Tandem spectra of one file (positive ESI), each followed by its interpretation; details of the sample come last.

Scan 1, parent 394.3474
high [above 25% of base peak]: 394.3471 [C28H44N+ (precursor)] | mid [5-25%]: 134.0953 [C9H12N+] | low [below 5%]: 322.2539 [C23H32N+ loss of C5H12], 135.1013, 131.0126, 313.1899, 248.7293, 244.2375, 266.9196, 95.0902, 156.0906, 376.4443, 89.0579, 149.0210, 271.0039, 203.8789, 265.0986, 373.1884, 377.3366, 123.1117, 240.1590, 392.3998, 249.2602, 253.1772, 323.2574, 155.1797 [C11H23+], 236.1383, 335.3292, 392.2495, 133.0871, 223.0850, 250.1540, 151.9386, 229.1812, 240.2673 [C16H34N+ loss of C12H10], 331.0623
Which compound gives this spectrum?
Tentatively DODPA, CC(C)(C)CC(C)(C)c1ccc(Nc2ccc(C(C)(C)CC(C)(C)C)cc2)cc1 or a related isomer (C28H43N, [M+H]+). Retention 9.0 min.
Candidates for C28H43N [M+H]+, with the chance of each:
- DODPA, CC(C)(C)CC(C)(C)c1ccc(Nc2ccc(C(C)(C)CC(C)(C)C)cc2)cc1 (43%)
- CCC(C)CC(C)(C)c1ccc(Nc2ccc(C(C)(C)CC(C)(C)C)cc2)cc1 (4%)
- other (53%)

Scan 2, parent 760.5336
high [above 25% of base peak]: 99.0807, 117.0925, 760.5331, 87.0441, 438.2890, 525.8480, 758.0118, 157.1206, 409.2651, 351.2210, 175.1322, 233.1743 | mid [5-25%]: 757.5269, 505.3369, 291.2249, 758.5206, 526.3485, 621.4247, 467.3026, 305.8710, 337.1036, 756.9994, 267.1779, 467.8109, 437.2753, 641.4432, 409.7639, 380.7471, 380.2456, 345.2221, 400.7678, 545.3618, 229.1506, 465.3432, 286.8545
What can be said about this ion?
By mass alone: 99.0807 C6H11O+, 87.0441 C4H7O2+. Formula: undetermined. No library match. Retention 9.3 min.

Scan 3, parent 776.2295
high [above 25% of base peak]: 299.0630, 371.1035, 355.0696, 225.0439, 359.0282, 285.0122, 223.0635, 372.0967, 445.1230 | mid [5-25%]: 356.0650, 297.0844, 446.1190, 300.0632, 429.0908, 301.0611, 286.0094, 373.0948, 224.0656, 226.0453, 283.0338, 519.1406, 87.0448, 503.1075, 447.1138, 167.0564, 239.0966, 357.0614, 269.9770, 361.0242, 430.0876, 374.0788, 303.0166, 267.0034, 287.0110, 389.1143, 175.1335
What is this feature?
Reads as siloxane background ion. A better scan would help confirm this. Retention 9.0 min.

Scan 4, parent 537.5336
high [above 25% of base peak]: 282.2781 [C18H36NO+], 537.5334 [C34H69N2O2+ (precursor)] | mid [5-25%]: 283.2843, 281.2956 [C18H37N2+], 299.3046 [C18H39N2O+], 284.2884 | low [below 5%]: 300.3091, 87.0425, 310.3138, 301.3020, 534.3772, 476.3071, 194.1313
Best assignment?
Best ion formula, uncertain: C34H69N2O2+. A better scan would help confirm this. Retention 9.3 min.
Candidates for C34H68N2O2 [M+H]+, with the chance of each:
- N-[2-(hexadecanoylamino)ethyl]hexadecanamide, CCCCCCCCCCCCCCCC(=O)NCCNC(=O)CCCCCCCCCCCCCCC (38%)
- other (62%)

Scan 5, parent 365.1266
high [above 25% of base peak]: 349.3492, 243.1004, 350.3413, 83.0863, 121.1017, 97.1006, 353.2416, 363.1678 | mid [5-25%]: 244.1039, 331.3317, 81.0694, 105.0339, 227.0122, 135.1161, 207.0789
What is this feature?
By mass alone: 135.1161 C10H15+, 121.1017 C9H13+, 97.1006 C7H13+, 83.0863 C6H11+, 81.0694 C6H9+. Formula: undetermined. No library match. Retention 8.9 min.

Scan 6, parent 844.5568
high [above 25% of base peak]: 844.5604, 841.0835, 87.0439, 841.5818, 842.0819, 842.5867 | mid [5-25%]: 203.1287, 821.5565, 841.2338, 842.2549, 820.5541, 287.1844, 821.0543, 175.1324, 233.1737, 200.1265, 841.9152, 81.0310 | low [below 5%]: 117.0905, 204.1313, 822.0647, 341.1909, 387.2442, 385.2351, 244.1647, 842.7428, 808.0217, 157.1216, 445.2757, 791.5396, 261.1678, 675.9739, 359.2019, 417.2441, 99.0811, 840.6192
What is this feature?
By mass alone: 99.0811 C6H11O+, 87.0439 C4H7O2+. Formula: undetermined. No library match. Retention 9.2 min.

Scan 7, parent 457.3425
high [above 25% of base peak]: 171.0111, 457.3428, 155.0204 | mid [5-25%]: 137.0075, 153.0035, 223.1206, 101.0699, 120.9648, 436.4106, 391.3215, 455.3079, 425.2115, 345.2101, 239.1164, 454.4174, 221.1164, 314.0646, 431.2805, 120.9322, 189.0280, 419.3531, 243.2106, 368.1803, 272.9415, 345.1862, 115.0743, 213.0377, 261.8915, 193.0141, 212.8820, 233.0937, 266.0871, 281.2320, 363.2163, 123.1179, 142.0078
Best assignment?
Best ion formula, uncertain: C28H45N2O3+. Some main peaks are unassigned, so the spectrum may be mixed. Retention 8.9 min.

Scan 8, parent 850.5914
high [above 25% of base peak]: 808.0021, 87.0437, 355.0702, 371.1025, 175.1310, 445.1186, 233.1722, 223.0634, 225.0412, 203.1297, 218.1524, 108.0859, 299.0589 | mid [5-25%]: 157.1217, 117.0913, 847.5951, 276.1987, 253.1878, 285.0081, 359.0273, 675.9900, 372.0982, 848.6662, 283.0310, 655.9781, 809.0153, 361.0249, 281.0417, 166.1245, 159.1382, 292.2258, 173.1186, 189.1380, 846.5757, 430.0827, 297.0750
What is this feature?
By mass alone: 159.1382 C9H19O2+, 117.0913 C6H13O2+, 87.0437 C4H7O2+. Formula: undetermined. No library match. Retention 9.4 min.

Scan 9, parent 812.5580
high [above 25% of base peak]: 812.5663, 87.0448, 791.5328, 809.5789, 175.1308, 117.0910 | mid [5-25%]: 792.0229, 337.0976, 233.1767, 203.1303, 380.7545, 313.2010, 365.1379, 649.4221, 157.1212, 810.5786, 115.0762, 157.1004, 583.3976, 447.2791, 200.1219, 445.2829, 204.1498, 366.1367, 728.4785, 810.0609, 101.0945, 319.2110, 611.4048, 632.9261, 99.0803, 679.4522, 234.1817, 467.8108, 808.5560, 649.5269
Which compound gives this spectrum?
By mass alone: 157.1004 C12H13+, 117.0910 C6H13O2+, 87.0448 C4H7O2+. Formula: undetermined. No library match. Retention 9.0 min.

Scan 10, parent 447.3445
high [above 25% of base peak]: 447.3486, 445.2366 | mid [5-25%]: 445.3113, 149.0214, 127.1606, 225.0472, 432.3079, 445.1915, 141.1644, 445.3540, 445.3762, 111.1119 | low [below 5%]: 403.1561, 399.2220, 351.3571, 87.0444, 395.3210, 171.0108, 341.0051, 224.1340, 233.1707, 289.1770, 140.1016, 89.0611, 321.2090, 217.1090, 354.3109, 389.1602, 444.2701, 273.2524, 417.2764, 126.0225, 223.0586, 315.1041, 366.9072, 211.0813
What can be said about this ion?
By mass alone: 141.1644 C10H21+, 87.0444 C4H7O2+. Formula: undetermined. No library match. Retention 9.1 min.

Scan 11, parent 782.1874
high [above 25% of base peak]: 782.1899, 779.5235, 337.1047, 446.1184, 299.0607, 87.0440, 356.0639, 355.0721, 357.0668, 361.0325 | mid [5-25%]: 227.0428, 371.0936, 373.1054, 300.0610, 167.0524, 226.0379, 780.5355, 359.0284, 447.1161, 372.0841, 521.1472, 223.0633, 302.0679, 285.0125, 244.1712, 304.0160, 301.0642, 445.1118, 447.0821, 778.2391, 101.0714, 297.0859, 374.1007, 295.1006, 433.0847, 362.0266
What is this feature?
By mass alone: 101.0714 C4H9N2O+, 87.0440 C4H7O2+. Formula: undetermined. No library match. Retention 9.0 min.

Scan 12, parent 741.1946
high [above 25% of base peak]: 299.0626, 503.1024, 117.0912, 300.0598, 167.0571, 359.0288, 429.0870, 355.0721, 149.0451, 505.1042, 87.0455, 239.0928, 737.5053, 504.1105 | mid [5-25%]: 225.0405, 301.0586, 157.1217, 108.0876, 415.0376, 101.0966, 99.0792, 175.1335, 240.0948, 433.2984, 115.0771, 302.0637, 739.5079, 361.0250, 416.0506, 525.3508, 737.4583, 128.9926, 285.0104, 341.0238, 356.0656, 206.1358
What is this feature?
Reads as siloxane background ion. A better scan would help confirm this. Retention 9.0 min.

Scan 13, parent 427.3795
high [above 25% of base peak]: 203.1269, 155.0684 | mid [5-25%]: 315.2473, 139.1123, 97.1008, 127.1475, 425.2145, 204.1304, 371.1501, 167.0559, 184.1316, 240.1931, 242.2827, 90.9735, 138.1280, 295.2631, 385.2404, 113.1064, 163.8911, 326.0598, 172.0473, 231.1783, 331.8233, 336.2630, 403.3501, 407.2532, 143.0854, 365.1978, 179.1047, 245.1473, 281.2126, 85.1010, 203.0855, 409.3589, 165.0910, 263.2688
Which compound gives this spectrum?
By mass alone: 143.0854 C11H11+, 139.1123 C9H15O+, 138.1280 C9H16N+, 127.1475 C9H19+, 113.1064 C6H13N2+, 97.1008 C7H13+, 85.1010 C6H13+. Formula candidates: C26H51O4+, score 0.43. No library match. Retention 9.1 min.

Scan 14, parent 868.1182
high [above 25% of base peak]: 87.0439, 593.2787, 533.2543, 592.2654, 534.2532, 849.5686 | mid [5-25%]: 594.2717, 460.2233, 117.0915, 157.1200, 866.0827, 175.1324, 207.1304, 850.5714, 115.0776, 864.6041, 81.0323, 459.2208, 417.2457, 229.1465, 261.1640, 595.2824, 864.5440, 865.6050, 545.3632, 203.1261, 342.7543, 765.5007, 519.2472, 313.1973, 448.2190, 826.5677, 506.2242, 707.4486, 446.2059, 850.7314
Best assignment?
By mass alone: 117.0915 C6H13O2+, 87.0439 C4H7O2+. Formula: undetermined. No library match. Retention 9.4 min.

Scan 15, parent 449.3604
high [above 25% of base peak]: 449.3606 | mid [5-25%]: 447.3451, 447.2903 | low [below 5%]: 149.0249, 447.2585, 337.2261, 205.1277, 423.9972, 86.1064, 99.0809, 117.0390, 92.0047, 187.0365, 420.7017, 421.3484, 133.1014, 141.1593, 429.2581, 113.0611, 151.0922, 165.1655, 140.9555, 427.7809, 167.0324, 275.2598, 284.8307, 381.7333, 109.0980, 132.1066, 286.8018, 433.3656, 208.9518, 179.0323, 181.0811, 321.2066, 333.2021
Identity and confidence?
By mass alone: 133.1014 C10H13+, 99.0809 C6H11O+. Formula: undetermined. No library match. Retention 9.1 min.

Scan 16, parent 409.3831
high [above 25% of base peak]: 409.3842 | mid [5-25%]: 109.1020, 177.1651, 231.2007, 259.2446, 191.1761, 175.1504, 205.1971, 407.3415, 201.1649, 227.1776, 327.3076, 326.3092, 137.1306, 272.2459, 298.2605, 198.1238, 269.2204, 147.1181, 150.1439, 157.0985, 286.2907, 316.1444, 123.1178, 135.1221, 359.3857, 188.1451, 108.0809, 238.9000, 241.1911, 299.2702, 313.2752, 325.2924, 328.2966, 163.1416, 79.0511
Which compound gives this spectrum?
Best ion formula, uncertain: C30H49+. A better scan would help confirm this. Retention 9.1 min.

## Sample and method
Acquired on: maXis
Sample: run type: blank
Dataset: Danone fermentation study
